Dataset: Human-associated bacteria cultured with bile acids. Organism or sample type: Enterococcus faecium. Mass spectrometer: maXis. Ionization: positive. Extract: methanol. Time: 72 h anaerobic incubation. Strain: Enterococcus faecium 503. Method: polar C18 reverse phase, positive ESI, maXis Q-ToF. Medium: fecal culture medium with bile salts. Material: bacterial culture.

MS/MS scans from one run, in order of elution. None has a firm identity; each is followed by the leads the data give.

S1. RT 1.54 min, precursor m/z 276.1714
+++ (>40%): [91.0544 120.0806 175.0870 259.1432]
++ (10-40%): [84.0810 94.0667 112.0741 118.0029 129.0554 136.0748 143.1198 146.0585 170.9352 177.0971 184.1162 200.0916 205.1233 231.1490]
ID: Precursor loses NH3 to 259.1432, CH3NO to 231.1490. Main product ions: 259.1432 C15H19N2O2+, 175.0870 C10H11N2O+, 120.0806 C8H10N+, 91.0544 C7H7+. Likely formula C15H21N3O2 ([M+H]+, ion C15H22N3O2+). Estimated probability 0.73.

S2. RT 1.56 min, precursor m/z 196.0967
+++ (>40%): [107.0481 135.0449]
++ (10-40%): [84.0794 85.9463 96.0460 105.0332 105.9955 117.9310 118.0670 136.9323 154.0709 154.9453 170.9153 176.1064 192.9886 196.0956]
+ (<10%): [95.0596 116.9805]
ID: Precursor loses C3H9NO2 to 105.0332. Assigned ions: 107.0481 C7H7O+, 105.0332 C7H5O+. The ion is C10H14NO3+.

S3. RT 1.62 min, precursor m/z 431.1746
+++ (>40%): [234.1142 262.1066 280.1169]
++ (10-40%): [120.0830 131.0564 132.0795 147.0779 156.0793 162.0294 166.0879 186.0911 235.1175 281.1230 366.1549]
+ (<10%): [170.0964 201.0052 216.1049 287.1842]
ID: Likely formula C19H27NO10 ([M+H]+, ion C19H28NO10+). What was isolated is the M+1 isotope of that ion. Estimated probability 0.77.

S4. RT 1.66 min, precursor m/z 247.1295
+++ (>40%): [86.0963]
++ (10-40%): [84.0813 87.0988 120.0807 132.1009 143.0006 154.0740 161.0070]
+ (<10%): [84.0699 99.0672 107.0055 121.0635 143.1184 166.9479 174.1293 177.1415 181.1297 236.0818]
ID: Likely formula C10H18N2O5 ([M+H]+, ion C10H19N2O5+). A better scan would help confirm this. Estimated probability 0.90.
Candidates for C10H18N2O5 [M+H]+, with the chance of each: Asp-Ile, CCC(C)C(NC(=O)C(N)CC(=O)O)C(=O)O: 0.06; aspartylleucine, CC(C)CC(NC(=O)C(N)CC(=O)O)C(=O)O: 0.04; not listed: 0.90

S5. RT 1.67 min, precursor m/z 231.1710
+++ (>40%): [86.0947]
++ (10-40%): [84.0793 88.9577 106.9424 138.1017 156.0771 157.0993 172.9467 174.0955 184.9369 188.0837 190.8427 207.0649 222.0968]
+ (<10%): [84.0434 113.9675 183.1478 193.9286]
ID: The ion is C11H23N2O3+. A better scan would help confirm this. Much of the strong signal is not assigned to this ion.

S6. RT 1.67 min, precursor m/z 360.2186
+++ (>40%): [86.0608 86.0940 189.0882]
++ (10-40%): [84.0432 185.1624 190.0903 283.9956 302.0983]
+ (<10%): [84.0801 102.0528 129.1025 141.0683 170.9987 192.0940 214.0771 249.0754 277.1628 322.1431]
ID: Ion formula probably C21H30NO4+. A better scan would help confirm this. Much of the strong signal is not assigned to this ion.

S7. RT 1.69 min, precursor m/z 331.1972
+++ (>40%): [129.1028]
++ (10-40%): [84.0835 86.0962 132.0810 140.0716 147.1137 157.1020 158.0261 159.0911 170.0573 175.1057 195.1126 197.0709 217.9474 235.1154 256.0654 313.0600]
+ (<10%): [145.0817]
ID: Assigned ions: 195.1126 C10H15N2O2+, 129.1028 C6H13N2O+, 86.0962 C5H12N+. Ion formula probably C14H27N4O5+. Estimated probability 0.55.

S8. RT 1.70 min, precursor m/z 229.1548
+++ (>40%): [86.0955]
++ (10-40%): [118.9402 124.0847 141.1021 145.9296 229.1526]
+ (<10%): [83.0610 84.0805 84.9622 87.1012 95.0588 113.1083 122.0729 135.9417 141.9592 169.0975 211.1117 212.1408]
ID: Fragment formulas: 169.0975 C8H13N2O2+, 141.1021 C7H13N2O+, 86.0955 C5H12N+, 84.0805 C5H10N+, 83.0610 C4H7N2+. Ion formula probably C11H21N2O3+. Class: Carboxylic acids and derivatives. Estimated probability 0.56.

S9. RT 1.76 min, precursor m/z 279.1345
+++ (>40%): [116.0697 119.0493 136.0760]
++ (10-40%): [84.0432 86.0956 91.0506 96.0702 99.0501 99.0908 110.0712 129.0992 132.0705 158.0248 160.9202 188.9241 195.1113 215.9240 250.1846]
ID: Peaks explained: 136.0760 C8H10NO+, 119.0493 C8H7O+, 116.0697 C5H10NO2+, 86.0956 C5H12N+. Likely formula C14H18N2O4 ([M+H]+, ion C14H19N2O4+).

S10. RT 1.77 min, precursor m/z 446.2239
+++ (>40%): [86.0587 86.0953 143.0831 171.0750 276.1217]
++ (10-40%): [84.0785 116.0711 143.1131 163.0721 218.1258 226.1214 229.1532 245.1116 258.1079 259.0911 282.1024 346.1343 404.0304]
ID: Likely formula C18H31N5O8 ([M+H]+, ion C18H32N5O8+). A better scan would help confirm this. Estimated probability 0.80.

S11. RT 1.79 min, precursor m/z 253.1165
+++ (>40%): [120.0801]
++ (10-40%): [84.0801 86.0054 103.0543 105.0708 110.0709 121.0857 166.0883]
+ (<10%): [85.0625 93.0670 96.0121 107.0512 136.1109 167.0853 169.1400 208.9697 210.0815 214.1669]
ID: Fragments with one fitting formula: 120.0801 C8H10N+, 110.0709 C5H8N3+, 84.0801 C5H10N+. Commonly read as 120.0801 (phenylalanine immonium), 110.0709 (histidine immonium), 84.0801 (lysine or pipecolate immonium), though other structures fit. No confident formula. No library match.

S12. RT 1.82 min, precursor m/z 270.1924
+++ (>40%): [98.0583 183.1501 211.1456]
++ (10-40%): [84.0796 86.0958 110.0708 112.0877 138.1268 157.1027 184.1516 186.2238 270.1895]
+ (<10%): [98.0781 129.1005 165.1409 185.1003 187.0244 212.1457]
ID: Assigned ions: 138.1268 C9H16N+, 110.0708 C5H8N3+, 86.0958 C5H12N+. Ion formula probably C12H24N5O2+.

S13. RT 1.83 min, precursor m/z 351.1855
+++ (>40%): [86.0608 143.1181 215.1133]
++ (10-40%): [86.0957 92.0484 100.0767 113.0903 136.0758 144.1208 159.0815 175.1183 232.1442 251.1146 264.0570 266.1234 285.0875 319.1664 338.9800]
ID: Ion formula probably C19H28ClN2O2+. A better scan would help confirm this. Much of the strong signal is not assigned to this ion.

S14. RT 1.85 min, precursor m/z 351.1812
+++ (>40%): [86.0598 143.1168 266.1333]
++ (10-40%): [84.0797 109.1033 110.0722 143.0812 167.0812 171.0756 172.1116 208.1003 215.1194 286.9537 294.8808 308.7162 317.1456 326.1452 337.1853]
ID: Ion formula probably C19H28ClN2O2+. A better scan would help confirm this. Much of the strong signal is not assigned to this ion.

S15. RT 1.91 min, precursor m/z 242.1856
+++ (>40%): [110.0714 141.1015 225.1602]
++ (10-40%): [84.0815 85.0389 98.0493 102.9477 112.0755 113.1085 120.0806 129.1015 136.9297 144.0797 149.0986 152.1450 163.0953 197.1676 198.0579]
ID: Assigned ions: 225.1602 C12H21N2O2+, 141.1015 C7H13N2O+, 110.0714 C5H8N3+. Ion formula probably C12H24N3O2+. Estimated probability 0.53.
